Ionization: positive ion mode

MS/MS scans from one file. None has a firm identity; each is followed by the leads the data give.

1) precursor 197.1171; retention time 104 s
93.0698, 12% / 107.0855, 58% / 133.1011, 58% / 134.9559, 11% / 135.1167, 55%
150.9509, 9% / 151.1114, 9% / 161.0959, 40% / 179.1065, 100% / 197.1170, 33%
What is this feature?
Likely Loliolide, CC1(C)CC(O)CC2(C)OC(=O)C=C12 (C11H16O3, [M+H]+). Class: Benzofurans. This scan alone may not settle the call. Estimated probability 0.77.
Peak assignments: 93.0698 C7H9+; 107.0855 C8H11+; 133.1011 C10H13+; 135.1167 C10H15+; 151.1114 C10H15O+; 161.0959 C11H13O+; 179.1065 C11H15O2+; 197.1170 C11H17O3+ precursor
Structure candidates for C11H16O3 [M+H]+, most likely first: 77% Loliolide, CC1(C)CC(O)CC2(C)OC(=O)C=C12; 23% other

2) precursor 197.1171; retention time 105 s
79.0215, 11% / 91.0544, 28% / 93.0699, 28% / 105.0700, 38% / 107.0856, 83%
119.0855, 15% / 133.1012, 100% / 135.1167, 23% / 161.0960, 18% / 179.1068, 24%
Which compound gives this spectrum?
Tentatively Loliolide, CC1(C)CC(O)CC2(C)OC(=O)C=C12 (C11H16O3, [M+H]+). This scan alone may not settle the call. Estimated probability 0.69.
Peak assignments: 91.0544 C7H7+; 93.0699 C7H9+; 105.0700 C8H9+; 107.0856 C8H11+; 119.0855 C9H11+; 133.1012 C10H13+; 135.1167 C10H15+; 161.0960 C11H13O+; 179.1068 C11H15O2+
Structure candidates for C11H16O3 [M+H]+, most likely first: 69% Loliolide, CC1(C)CC(O)CC2(C)OC(=O)C=C12; 5% 9-ethyl-8-hydroxy-4-oxatricyclo[5.2.1.02,6]decan-3-one, CCC1C(O)C2CC1C1C(=O)OCC21; 4% 8-ethyl-9-hydroxy-4-oxatricyclo[5.2.1.02,6]decan-3-one, CCC1C(O)C2CC1C1COC(=O)C21; 4% 8-hydroxy-5,5-dimethyl-4-oxatricyclo[5.2.1.02,6]decan-3-one, CC1(C)OC(=O)C2C3CC(O)C(C3)C21; 18% other

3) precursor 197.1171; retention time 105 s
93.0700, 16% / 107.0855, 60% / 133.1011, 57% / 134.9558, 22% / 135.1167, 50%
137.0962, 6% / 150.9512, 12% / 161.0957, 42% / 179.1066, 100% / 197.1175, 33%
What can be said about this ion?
Likely Loliolide, CC1(C)CC(O)CC2(C)OC(=O)C=C12 (C11H16O3, [M+H]+). Class: Benzofurans. This scan alone may not settle the call. Estimated probability 0.78.
Peak assignments: 93.0700 C7H9+; 107.0855 C8H11+; 133.1011 C10H13+; 135.1167 C10H15+; 137.0962 C9H13O+; 161.0957 C11H13O+; 179.1066 C11H15O2+; 197.1175 C11H17O3+ precursor
Structure candidates for C11H16O3 [M+H]+, most likely first: 78% Loliolide, CC1(C)CC(O)CC2(C)OC(=O)C=C12; 22% other

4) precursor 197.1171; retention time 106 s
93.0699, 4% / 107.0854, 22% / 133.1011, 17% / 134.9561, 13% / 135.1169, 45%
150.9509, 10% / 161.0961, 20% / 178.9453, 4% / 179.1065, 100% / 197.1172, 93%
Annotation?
Likely Loliolide, CC1(C)CC(O)CC2(C)OC(=O)C=C12 (C11H16O3, [M+H]+). Class: Benzofurans. This scan alone may not settle the call. Estimated probability 0.79.
Peak assignments: 93.0699 C7H9+; 107.0854 C8H11+; 133.1011 C10H13+; 135.1169 C10H15+; 161.0961 C11H13O+; 179.1065 C11H15O2+; 197.1172 C11H17O3+ precursor
Structure candidates for C11H16O3 [M+H]+, most likely first: 79% Loliolide, CC1(C)CC(O)CC2(C)OC(=O)C=C12; 21% other

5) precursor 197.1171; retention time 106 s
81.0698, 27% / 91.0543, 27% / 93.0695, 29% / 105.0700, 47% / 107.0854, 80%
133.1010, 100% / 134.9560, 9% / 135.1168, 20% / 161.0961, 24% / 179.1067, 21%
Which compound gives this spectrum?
Likely Loliolide, CC1(C)CC(O)CC2(C)OC(=O)C=C12 (C11H16O3, [M+H]+). Estimated probability 0.72.
Peak assignments: 81.0698 C6H9+; 91.0543 C7H7+; 93.0695 C7H9+; 105.0700 C8H9+; 107.0854 C8H11+; 133.1010 C10H13+; 135.1168 C10H15+; 161.0961 C11H13O+; 179.1067 C11H15O2+
Structure candidates for C11H16O3 [M+H]+, most likely first: 72% Loliolide, CC1(C)CC(O)CC2(C)OC(=O)C=C12; 5% 9-ethyl-8-hydroxy-4-oxatricyclo[5.2.1.02,6]decan-3-one, CCC1C(O)C2CC1C1C(=O)OCC21; 4% 8-ethyl-9-hydroxy-4-oxatricyclo[5.2.1.02,6]decan-3-one, CCC1C(O)C2CC1C1COC(=O)C21; 4% 8-hydroxy-5,5-dimethyl-4-oxatricyclo[5.2.1.02,6]decan-3-one, CC1(C)OC(=O)C2C3CC(O)C(C3)C21; 15% other

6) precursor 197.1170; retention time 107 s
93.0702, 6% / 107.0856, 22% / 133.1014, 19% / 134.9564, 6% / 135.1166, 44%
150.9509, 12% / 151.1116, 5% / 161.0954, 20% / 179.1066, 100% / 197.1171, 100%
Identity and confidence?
Likely Loliolide, CC1(C)CC(O)CC2(C)OC(=O)C=C12 (C11H16O3, [M+H]+). Class: Benzofurans. This scan alone may not settle the call. Estimated probability 0.79.
Peak assignments: 93.0702 C7H9+; 107.0856 C8H11+; 133.1014 C10H13+; 135.1166 C10H15+; 151.1116 C10H15O+; 161.0954 C11H13O+; 179.1066 C11H15O2+; 197.1171 C11H17O3+ precursor
Structure candidates for C11H16O3 [M+H]+, most likely first: 79% Loliolide, CC1(C)CC(O)CC2(C)OC(=O)C=C12; 21% other

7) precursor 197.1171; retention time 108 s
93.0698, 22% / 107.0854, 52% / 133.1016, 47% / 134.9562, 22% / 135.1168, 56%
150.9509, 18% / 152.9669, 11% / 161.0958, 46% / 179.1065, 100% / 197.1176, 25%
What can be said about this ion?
Likely Loliolide, CC1(C)CC(O)CC2(C)OC(=O)C=C12 (C11H16O3, [M+H]+). Class: Benzofurans. Estimated probability 0.83.
Peak assignments: 93.0698 C7H9+; 107.0854 C8H11+; 133.1016 C10H13+; 135.1168 C10H15+; 161.0958 C11H13O+; 179.1065 C11H15O2+; 197.1176 C11H17O3+ precursor
Structure candidates for C11H16O3 [M+H]+, most likely first: 83% Loliolide, CC1(C)CC(O)CC2(C)OC(=O)C=C12; 17% other

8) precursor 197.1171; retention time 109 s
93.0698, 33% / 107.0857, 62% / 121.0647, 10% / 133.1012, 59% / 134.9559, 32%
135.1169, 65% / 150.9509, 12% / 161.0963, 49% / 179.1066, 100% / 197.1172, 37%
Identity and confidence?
Likely Loliolide, CC1(C)CC(O)CC2(C)OC(=O)C=C12 (C11H16O3, [M+H]+). Class: Benzofurans. This scan alone may not settle the call. Estimated probability 0.79.
Peak assignments: 93.0698 C7H9+; 107.0857 C8H11+; 121.0647 C8H9O+; 133.1012 C10H13+; 135.1169 C10H15+; 161.0963 C11H13O+; 179.1066 C11H15O2+; 197.1172 C11H17O3+ precursor
Structure candidates for C11H16O3 [M+H]+, most likely first: 79% Loliolide, CC1(C)CC(O)CC2(C)OC(=O)C=C12; 21% other

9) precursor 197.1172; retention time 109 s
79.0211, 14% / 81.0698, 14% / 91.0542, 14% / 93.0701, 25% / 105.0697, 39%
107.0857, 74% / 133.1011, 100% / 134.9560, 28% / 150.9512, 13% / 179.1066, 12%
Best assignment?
Tentatively Loliolide, CC1(C)CC(O)CC2(C)OC(=O)C=C12 (C11H16O3, [M+H]+). Estimated probability 0.70.
Peak assignments: 81.0698 C6H9+; 91.0542 C7H7+; 93.0701 C7H9+; 105.0697 C8H9+; 107.0857 C8H11+; 133.1011 C10H13+; 179.1066 C11H15O2+
Structure candidates for C11H16O3 [M+H]+, most likely first: 70% Loliolide, CC1(C)CC(O)CC2(C)OC(=O)C=C12; 5% 9-ethyl-8-hydroxy-4-oxatricyclo[5.2.1.02,6]decan-3-one, CCC1C(O)C2CC1C1C(=O)OCC21; 4% 8-ethyl-9-hydroxy-4-oxatricyclo[5.2.1.02,6]decan-3-one, CCC1C(O)C2CC1C1COC(=O)C21; 4% 8-hydroxy-5,5-dimethyl-4-oxatricyclo[5.2.1.02,6]decan-3-one, CC1(C)OC(=O)C2C3CC(O)C(C3)C21; 17% other

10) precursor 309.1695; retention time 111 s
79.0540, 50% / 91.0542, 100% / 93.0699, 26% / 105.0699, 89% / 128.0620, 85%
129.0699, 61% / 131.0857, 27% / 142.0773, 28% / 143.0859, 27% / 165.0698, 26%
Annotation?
C17H25O5+; most likely C17H24O5 as [M+H]+. No structure assigned. Class: Prenol lipids. Estimated probability 0.89.
Peak assignments: 79.0540 C6H7+; 91.0542 C7H7+; 93.0699 C7H9+; 105.0699 C8H9+; 128.0620 C10H8+•; 129.0699 C10H9+; 131.0857 C10H11+; 142.0773 C11H10+•; 143.0859 C11H11+; 165.0698 C13H9+

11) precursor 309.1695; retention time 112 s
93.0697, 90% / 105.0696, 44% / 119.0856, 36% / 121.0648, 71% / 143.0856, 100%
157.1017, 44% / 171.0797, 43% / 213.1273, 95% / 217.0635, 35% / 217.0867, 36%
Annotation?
Tentative composition C17H25O5+. Estimated probability 0.66.
Peak assignments: 93.0697 C7H9+; 105.0696 C8H9+; 119.0856 C9H11+; 121.0648 C8H9O+; 143.0856 C11H11+; 157.1017 C12H13+; 213.1273 C15H17O+
Structure candidates for C17H24O5 [M+H]+, most likely first: 13% Inulicin, C=C1C(=O)OC2CC(C)=C(CCCOC(C)=O)C(C)C(O)C12; 87% other

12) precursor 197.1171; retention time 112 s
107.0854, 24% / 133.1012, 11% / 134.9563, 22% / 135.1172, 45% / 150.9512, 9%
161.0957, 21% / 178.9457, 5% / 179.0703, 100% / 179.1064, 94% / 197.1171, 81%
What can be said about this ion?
C11H17O3+; most likely C11H16O3 as [M+H]+. No structure assigned. Estimated probability 0.80.
Peak assignments: 107.0854 C8H11+; 133.1012 C10H13+; 135.1172 C10H15+; 161.0957 C11H13O+; 179.1064 C11H15O2+; 197.1171 C11H17O3+ precursor

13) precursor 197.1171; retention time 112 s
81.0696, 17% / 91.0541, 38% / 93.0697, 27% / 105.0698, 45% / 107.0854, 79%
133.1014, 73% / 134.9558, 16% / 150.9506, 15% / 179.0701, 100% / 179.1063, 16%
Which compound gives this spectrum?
The ion is C11H17O3+. Estimated probability 1.00.
Peak assignments: 81.0696 C6H9+; 91.0541 C7H7+; 93.0697 C7H9+; 105.0698 C8H9+; 107.0854 C8H11+; 133.1014 C10H13+; 179.1063 C11H15O2+

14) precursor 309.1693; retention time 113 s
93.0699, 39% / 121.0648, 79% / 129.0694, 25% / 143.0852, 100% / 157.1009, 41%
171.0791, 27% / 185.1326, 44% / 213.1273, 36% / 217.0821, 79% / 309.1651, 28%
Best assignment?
C17H25O5+; most likely C17H24O5 as [M+H]+. No structure assigned. Class: Prenol lipids. This scan alone may not settle the call. Estimated probability 0.83.
Peak assignments: 93.0699 C7H9+; 121.0648 C8H9O+; 129.0694 C10H9+; 143.0852 C11H11+; 157.1009 C12H13+; 185.1326 C14H17+; 213.1273 C15H17O+

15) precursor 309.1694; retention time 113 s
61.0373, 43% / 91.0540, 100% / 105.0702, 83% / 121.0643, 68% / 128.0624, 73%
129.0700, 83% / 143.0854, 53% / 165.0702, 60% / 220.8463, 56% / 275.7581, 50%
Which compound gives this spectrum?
Tentative composition C17H25O5+. Estimated probability 0.67.
Peak assignments: 91.0540 C7H7+; 105.0702 C8H9+; 121.0643 C8H9O+; 128.0624 C10H8+•; 129.0700 C10H9+; 143.0854 C11H11+; 165.0702 C13H9+
Structure candidates for C17H24O5 [M+H]+, most likely first: 31% Inulicin, C=C1C(=O)OC2CC(C)=C(C(C)CCCOC(C)=O)C(O)C12; 69% other
